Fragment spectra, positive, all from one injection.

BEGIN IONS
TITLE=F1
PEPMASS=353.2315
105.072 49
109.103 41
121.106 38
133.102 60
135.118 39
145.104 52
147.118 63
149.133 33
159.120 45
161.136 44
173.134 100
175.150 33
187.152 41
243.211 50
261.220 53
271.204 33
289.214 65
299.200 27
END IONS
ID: Ion formula probably C20H33O5+. This scan alone may not settle the call. Retention time: 246 s.

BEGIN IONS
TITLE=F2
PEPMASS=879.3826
177.056 100 C10H9O3+
178.059 11
265.154 46 C14H21N2O3+
266.158 7
291.134 59 C15H19N2O4+
292.136 11
325.106 43 C14H17N2O7+
326.110 8
351.085 40 C15H15N2O8+
352.090 11
413.206 9
439.185 35
440.187 9
589.252 10 C28H37N4O10+
615.234 10
703.333 22
704.336 8
879.383 8 precursor
END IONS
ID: Likely formula C48H54N4O12 ([M+H]+, ion C48H55N4O12+). Retention time: 263 s.

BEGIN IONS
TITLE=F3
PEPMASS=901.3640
147.044 2 C9H7O2+
177.054 10 C8H10NaO3+
178.058 2
209.114 1 C7H17N2O5+
248.134 2
265.150 1
266.162 1 C11H24NO6+
291.131 2
305.144 1 C9H22N4NaO6+
326.112 2
333.095 1
399.174 1
413.199 1
440.193 2
590.254 1
703.324 1
899.350 3
901.363 100 precursor
END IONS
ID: Ion formula probably C48H54N4NaO12+. Another ion of the same compound would help confirm this. Retention time: 249 s.

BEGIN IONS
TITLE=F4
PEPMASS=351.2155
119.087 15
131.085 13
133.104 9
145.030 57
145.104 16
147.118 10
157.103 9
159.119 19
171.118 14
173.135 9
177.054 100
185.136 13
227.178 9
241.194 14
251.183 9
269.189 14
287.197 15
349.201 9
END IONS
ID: Ion formula C20H31O5+; adduct and structure open. This scan alone may not settle the call. Retention time: 228 s.

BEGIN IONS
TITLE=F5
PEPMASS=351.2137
119.090 12
131.088 10
138.064 8
147.003 8
165.050 12
175.151 9
191.102 10
205.118 16
207.101 46 C10H16NaO3+
208.104 17
219.133 10
222.125 36
259.085 16
260.092 10
263.127 100 C13H20NaO4+
264.130 8
330.203 9
333.205 8 C18H30NaO4+
END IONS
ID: Likely formula C18H32O5 ([M+Na]+, ion C18H32NaO5+). This scan alone may not settle the call. Retention time: 310 s.

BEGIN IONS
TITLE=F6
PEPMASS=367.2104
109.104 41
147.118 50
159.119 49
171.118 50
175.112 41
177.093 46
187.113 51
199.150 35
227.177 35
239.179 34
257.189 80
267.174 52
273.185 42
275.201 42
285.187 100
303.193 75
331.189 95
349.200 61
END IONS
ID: Likely formula C20H30O6 ([M+H]+, ion C20H31O6+). Retention time: 233 s.

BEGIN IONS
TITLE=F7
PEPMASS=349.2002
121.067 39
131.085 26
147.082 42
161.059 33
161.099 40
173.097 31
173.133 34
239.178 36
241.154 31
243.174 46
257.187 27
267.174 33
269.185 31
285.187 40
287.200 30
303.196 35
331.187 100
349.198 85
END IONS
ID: Precursor loses CH2O2 to 303.196, CH2O2 + H2O to 285.187. Fragments with one fitting formula: 173.133 C13H17+. Retention time: 235 s.

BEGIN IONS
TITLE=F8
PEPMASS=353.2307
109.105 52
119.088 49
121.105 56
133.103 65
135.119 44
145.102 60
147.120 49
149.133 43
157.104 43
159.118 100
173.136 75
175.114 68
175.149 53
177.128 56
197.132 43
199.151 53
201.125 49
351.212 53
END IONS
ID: Ion formula probably C20H33O5+. This scan alone may not settle the call. Much of the strong signal is not assigned to this ion. Retention time: 285 s.

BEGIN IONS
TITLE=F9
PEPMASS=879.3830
145.032 9
177.056 100 C10H9O3+
178.060 10
265.155 9 C14H21N2O3+
291.134 10 C15H19N2O4+
325.107 9
351.085 14
422.158 10
439.185 82
440.188 23
527.288 11
528.287 5 C32H38N3O4+
615.233 10
703.333 50
704.336 20
705.341 5
879.385 8 precursor
END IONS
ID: Ion formula probably C48H55N4O12+. Retention time: 266 s.

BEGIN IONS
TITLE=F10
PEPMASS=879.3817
145.029 8 C9H5O2+
177.056 100 C10H9O3+
178.059 9
248.128 7
265.153 4 C9H21N4O5+
323.092 28
324.095 6
411.190 16
437.169 6
439.185 47
440.189 13
587.238 7 C28H35N4O10+
615.234 26
616.235 10
END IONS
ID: Likely formula C48H54N4O12 ([M+H]+, ion C48H55N4O12+). Retention time: 246 s.

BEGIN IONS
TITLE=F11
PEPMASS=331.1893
109.104 42
139.111 30
145.066 31 C10H9O+
151.116 29
159.081 33 C11H11O+
171.080 15
187.076 29 C12H11O2+
188.083 22
203.108 100 C13H15O2+
215.108 20 C14H15O2+
227.145 15 C16H19O+
229.122 14 C15H17O2+
239.146 18
275.202 18 C18H27O2+
293.211 35
313.177 30
315.164 13
331.187 19
END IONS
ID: Likely formula C20H26O4 ([M+H]+, ion C20H27O4+). Retention time: 278 s.

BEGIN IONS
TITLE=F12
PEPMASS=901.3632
177.055 9 C10H9O3+
178.061 2 C8H8N3O2+
291.136 1
323.090 1
325.110 2
402.192 1
424.165 1
439.182 2
440.192 2
459.175 1
463.181 1
589.251 1
590.259 1
595.201 1
898.347 1
898.862 1
899.349 2
901.363 100 precursor
END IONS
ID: Ion formula probably C48H54N4NaO12+. Another ion of the same compound would help confirm this. Retention time: 248 s.

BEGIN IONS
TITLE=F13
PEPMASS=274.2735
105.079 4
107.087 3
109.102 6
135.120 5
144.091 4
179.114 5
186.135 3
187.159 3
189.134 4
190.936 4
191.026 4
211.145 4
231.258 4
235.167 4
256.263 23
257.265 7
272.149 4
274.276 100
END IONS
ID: Likely formula C16H35NO2 ([M+H]+, ion C16H36NO2+). Retention time: 298 s.

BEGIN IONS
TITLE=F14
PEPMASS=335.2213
119.088 34
131.086 39 C10H11+
133.103 31
145.102 47 C11H13+
147.119 62
157.102 31 C12H13+
159.118 76 C12H15+
161.133 54 C12H17+
171.118 69 C13H15+
173.133 97 C13H17+
187.147 36
197.132 59
211.148 51
215.144 43 C15H19O+
253.195 100 C19H25+
271.204 100
289.215 39
299.201 47 C20H27O2+
END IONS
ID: Likely formula C20H30O4 ([M+H]+, ion C20H31O4+). Retention time: 271 s.

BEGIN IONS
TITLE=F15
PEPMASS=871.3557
177.056 11 C10H9O3+
189.091 1
205.047 2
207.063 2
209.089 1 C5H13N4O5+
283.169 1
327.120 2
328.160 2
351.084 2
353.103 1
365.108 3
369.187 2
387.174 1
565.198 1
581.231 2
641.227 2
643.231 2
871.355 100
END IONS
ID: Ion formula probably C47H52N4NaO11+. Another ion of the same compound would help confirm this. Retention time: 258 s.

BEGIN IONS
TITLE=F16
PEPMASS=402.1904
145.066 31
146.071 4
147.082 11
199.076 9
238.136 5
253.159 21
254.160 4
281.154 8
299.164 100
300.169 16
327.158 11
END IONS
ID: Ion formula probably C22H28NO6+. Retention time: 248 s.

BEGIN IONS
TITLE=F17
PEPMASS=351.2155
109.105 31
121.104 38
133.104 56
135.118 45 C10H15+
145.104 37
147.117 65 C11H15+
149.134 32 C11H17+
159.118 51 C12H15+
161.133 32 C12H17+
173.133 86 C13H17+
187.148 34 C14H19+
243.211 57 C18H27+
253.194 61
257.191 28 C18H25O+
261.222 31 C18H29O+
271.202 63
289.216 100 C19H29O2+
307.224 27
END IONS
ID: Likely formula C20H30O5 ([M+H]+, ion C20H31O5+). Retention time: 246 s.

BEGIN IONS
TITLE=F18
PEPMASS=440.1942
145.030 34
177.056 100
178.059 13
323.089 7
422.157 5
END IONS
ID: Reads as metal adduct ion. Retention time: 249 s.

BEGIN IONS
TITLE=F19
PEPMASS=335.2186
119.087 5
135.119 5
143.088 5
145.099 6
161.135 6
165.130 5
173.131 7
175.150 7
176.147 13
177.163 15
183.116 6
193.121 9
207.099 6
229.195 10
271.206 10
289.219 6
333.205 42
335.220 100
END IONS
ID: Likely formula C18H32O4 ([M+Na]+, ion C18H32NaO4+). Retention time: 319 s.

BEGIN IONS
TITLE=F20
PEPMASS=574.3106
104.111 51
146.983 46 C2H5NaO4P+
160.999 15 C3H7NaO4P+
202.001 21
206.056 74 C5H14NNaO4P+
262.028 14
263.028 15
275.030 15 C8H13NaO7P+
278.076 34
304.092 25
317.076 16 C11H19NaO7P+
321.096 34
334.102 15 C11H22NNaO7P+
376.150 15 C14H28NNaO7P+
387.116 100
427.153 14
446.190 23
515.238 16 C23H41NaO9P+
END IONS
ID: Ion formula probably C26H50NNaO9P+. Retention time: 304 s.

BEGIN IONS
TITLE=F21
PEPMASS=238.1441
109.068 13
119.088 6
136.112 17 C9H14N+
148.077 8 C9H10NO+
150.129 6 C10H16N+
178.124 100 C11H16NO+
179.126 21
238.146 9 precursor
END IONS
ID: Likely formula C13H19NO3 ([M+H]+, ion C13H20NO3+). This scan alone may not settle the call. Retention time: 277 s.

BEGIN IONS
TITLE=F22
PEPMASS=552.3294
104.110 20
184.074 100 C5H15NO4P+
185.077 6
464.239 16
END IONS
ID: A weak lead: LPC 18:2;O2, C26H50NO9P, [M+H]+. This scan alone may not settle the call. Retention time: 301 s.

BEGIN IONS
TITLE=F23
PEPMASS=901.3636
177.055 7 C10H9O3+
178.060 2
265.153 1
291.132 1
325.108 2
413.211 1
414.212 1
439.186 2
440.186 1
459.175 1
589.257 1
591.255 1
595.206 1
615.243 1
886.328 1
898.868 1
899.359 4
901.364 100
END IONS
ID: Ion formula probably C48H54N4NaO12+. Another ion of the same compound would help confirm this. Retention time: 246 s.

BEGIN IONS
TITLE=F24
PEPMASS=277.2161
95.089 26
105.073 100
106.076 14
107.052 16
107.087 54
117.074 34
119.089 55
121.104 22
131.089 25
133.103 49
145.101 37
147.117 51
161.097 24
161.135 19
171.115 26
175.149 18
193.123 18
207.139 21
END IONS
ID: Ion formula C18H29O2+; adduct and structure open. Much of the strong signal is not assigned to this ion. Retention time: 318 s.

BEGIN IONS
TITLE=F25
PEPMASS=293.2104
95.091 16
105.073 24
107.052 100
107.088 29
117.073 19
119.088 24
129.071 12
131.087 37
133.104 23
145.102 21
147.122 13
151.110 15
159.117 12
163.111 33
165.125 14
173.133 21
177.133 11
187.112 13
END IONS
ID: Ion formula C18H29O3+; adduct and structure open. This scan alone may not settle the call. Much of the strong signal is not assigned to this ion. Retention time: 309 s.

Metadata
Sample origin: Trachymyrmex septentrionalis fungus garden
Mass spectrometer: maXis
Run details: extract: dichloromethane:methanol 2:1; treatment: untreated (dry); time: day 0; material: fungus garden
Title: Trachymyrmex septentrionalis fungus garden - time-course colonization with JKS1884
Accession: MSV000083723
